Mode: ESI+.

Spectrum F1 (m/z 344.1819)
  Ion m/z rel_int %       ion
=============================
  344.182        80 C15H26N3O6+ (precursor)
  262.138        21 C10H20N3O5+ (C5H6O lost)
  247.130        17 C10H19N2O5+ (C5H7NO lost)
  229.119        31 C10H17N2O4+
  227.103        76 C10H15N2O4+
  199.108        61 C9H15N2O3+
  187.146        15
  183.113        12 C9H15N2O2+
  173.129        17 C8H17N2O2+
  147.113        12 C6H15N2O2+
  136.076        12 C8H10NO+
  129.102        19 C6H13N2O+
   86.096       100 C5H12N+
   84.081        22 C5H10N+
Call: Tentatively Pro-Glu-Val, CC(C)C(NC(=O)C(CCC(=O)O)NC(=O)C1CCCN1)C(=O)O or a related isomer (C15H25N3O6, [M+H]+). Confidence 0.59. Elutes at 0.7 min.
Ranked candidates for C15H25N3O6 [M+H]+: Pro-Glu-Val, CC(C)C(NC(=O)C(CCC(=O)O)NC(=O)C1CCCN1)C(=O)O: 0.59; none of these: 0.41

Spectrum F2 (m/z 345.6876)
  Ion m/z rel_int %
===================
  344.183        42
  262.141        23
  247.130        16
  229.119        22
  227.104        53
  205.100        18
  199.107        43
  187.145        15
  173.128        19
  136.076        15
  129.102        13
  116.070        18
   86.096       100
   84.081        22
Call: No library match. No confident formula. Fragments with one fitting formula: 116.070 C5H10NO2+, 86.096 C5H12N+, 84.081 C5H10N+. Elutes at 0.7 min.

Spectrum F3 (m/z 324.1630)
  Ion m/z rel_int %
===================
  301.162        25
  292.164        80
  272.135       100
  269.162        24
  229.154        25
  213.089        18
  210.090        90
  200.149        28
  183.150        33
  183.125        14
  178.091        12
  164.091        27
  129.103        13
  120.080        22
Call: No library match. No confident formula. Fragments with one fitting formula: 120.080 C8H10N+. Elutes at 0.7 min.

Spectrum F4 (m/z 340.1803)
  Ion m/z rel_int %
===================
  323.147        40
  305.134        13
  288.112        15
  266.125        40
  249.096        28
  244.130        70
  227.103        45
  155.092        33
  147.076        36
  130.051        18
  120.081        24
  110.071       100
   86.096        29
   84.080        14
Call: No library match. No confident formula. Fragments with one fitting formula: 147.076 C5H11N2O3+, 130.051 C5H8NO3+, 120.081 C8H10N+, 86.096 C5H12N+, 84.080 C5H10N+. Elutes at 0.7 min.

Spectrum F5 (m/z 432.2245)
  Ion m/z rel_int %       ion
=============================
  228.134         3
  211.109         4 C10H15N2O3+
  206.101         7
  205.098        52 C11H13N2O2+
  189.075        12
  188.071       100 C11H10NO2+
  170.060         5 C11H8NO+
  159.092         7 C10H11N2+
  146.060        29 C9H8NO+
  144.081         9 C10H10N+
  143.072         4
  132.081         4 C9H10N+
  118.065        12  C8H8N+
  115.055         3
Call: Tentatively CC(C)CC(NC(=O)C(N)CC(N)=O)C(=O)NC(Cc1c[nH]c2ccccc12)C(=O)O or a related isomer (C21H29N5O5, [M+H]+). Confidence 0.52. Elutes at 0.8 min.
Ranked candidates for C21H29N5O5 [M+H]+: CC(C)CC(NC(=O)C(N)CC(N)=O)C(=O)NC(Cc1c[nH]c2ccccc12)C(=O)O: 0.23; CCC(C)C(NC(=O)C(N)CC(N)=O)C(=O)NC(Cc1c[nH]c2ccccc12)C(=O)O: 0.07; none of these: 0.70

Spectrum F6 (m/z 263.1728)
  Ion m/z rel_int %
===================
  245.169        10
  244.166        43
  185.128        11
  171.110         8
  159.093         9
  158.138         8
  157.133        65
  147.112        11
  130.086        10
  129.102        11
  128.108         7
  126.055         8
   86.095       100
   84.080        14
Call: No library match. No confident formula. Fragments with one fitting formula: 147.112 C6H15N2O2+, 128.108 C7H14NO+, 84.080 C5H10N+. Elutes at 0.9 min.

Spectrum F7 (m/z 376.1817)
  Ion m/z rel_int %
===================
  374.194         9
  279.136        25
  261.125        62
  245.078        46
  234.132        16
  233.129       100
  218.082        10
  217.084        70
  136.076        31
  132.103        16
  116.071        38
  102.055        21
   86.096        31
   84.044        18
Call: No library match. No confident formula. Fragments with one fitting formula: 132.103 C6H14NO2+, 116.071 C5H10NO2+, 102.055 C4H8NO2+, 86.096 C5H12N+, 84.044 C4H6NO+. Elutes at 0.9 min.

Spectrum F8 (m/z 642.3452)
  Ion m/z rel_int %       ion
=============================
  415.238        13
  414.235        57
  245.133        12
  244.130       100
  227.103         5
  147.076        23 C5H11N2O3+
  143.118         8 C7H15N2O+
  130.050         6 C5H8NO3+
   86.095         2
Call: Ion C28H48N7O10+, likely [M+H]+ of C28H47N7O10; structure open. Confidence 0.76. Elutes at 1.0 min.

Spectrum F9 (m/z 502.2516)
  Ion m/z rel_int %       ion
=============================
  500.273        26
  345.185        16
  344.182        83 C15H26N3O6+
  331.162        21 C13H23N4O6+
  298.141        12
  229.119        12 C10H17N2O4+
  227.104        21 C10H15N2O4+
  217.083         8 C8H13N2O5+
  199.107        14
  188.113         9
  187.109       100 C8H15N2O3+
  183.115         7
  129.102         9 C6H13N2O+
   86.097        11 C5H12N+
Call: Ion C21H36N5O9+, likely [M+H]+ of C21H35N5O9; structure open. A better scan would help confirm this. Confidence 0.79. Elutes at 1.0 min.
Ranked candidates for C21H35N5O9 [M+H]+: CC(N)C(=O)NC(CO)C(=O)N1CCCC1C(=O)NC(CCC(=O)O)C(=O)NC(C(=O)O)C(C)C (in silico): 0.13; none of these: 0.87

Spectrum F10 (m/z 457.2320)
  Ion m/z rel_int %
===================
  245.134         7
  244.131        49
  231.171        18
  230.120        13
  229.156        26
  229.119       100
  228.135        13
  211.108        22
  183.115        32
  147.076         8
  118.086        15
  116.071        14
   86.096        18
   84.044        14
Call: Possibly a dimer of the ion at 229.119. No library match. No confident formula. Fragments with one fitting formula: 147.076 C5H11N2O3+, 118.086 C5H12NO2+, 116.071 C5H10NO2+, 86.096 C5H12N+, 84.044 C4H6NO+. Elutes at 1.0 min.

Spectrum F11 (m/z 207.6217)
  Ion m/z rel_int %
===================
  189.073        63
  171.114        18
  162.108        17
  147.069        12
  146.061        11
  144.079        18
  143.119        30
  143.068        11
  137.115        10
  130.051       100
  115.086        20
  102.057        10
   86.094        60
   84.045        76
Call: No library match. No confident formula. Elutes at 1.0 min.

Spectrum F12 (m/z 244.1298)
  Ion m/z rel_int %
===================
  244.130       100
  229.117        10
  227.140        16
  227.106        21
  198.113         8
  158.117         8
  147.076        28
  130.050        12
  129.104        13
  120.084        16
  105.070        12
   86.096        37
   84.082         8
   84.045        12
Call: Best ion formula, uncertain: C10H18N3O4+. Elutes at 1.1 min.

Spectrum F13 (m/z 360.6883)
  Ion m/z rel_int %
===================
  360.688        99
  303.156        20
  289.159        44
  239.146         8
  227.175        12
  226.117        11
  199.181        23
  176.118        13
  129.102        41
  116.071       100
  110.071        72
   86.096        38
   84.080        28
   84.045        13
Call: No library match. No confident formula. Fragments with one fitting formula: 116.071 C5H10NO2+, 110.071 C5H8N3+, 86.096 C5H12N+, 84.080 C5H10N+, 84.045 C4H6NO+. Elutes at 1.1 min.

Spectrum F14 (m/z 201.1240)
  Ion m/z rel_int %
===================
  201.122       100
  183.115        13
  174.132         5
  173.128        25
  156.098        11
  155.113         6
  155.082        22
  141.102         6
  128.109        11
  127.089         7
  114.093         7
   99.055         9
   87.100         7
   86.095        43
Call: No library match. No confident formula. Precursor loses CO to 173.128, C2H6O to 155.082, C2H4O2 to 141.102. Fragments with one fitting formula: 99.055 C4H7N2O+. Elutes at 1.1 min.

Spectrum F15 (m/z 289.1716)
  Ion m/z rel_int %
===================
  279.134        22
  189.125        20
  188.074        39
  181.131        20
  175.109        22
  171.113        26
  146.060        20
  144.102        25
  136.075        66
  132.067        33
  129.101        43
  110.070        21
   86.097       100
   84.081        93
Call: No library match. No confident formula. Fragments with one fitting formula: 86.097 C5H12N+, 84.081 C5H10N+. Elutes at 1.1 min.

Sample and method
Organism: Escherichia coli
MS platform: maXis 4G
Study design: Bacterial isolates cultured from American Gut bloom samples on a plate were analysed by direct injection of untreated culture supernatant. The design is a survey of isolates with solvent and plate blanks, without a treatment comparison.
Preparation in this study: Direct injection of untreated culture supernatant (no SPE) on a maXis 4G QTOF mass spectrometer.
Method: direct injection, maXis 4G
Material: culture supernatant
Extract: untreated, no SPE
Setting: American Gut bloom isolates
Project: AMG Bloom Attack untreated supernatant
Tags: bloom, bacteria, cultures
MassIVE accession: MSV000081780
